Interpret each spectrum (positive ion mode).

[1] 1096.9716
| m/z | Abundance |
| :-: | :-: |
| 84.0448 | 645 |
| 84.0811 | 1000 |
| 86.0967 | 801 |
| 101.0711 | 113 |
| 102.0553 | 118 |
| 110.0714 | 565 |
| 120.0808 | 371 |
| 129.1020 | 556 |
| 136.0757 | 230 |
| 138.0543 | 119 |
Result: By mass alone: 136.0757 C8H10NO+, 120.0808 C8H10N+, 110.0714 C5H8N3+, 102.0553 C4H8NO2+, 101.0711 C4H9N2O+, 86.0967 C5H12N+, 84.0811 C5H10N+, 84.0448 C4H6NO+. Retention time: 355 s.

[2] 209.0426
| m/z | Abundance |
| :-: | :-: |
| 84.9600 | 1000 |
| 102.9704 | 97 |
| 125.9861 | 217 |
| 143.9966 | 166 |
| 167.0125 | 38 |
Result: Likely inorganic or metal-containing ion. (p = 0.80). Retention time: 355 s.

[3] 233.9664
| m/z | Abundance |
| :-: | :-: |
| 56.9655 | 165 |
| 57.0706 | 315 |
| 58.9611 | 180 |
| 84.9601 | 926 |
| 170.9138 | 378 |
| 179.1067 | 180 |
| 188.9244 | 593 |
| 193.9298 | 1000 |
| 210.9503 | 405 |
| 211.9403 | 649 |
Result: Likely inorganic or metal-containing ion. (p = 0.80). Retention time: 358 s.

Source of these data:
MS platform: Q Exactive Plus
This injection: run type: pooled QC; method: C8 column, positive mode, Q Exactive Plus
Title: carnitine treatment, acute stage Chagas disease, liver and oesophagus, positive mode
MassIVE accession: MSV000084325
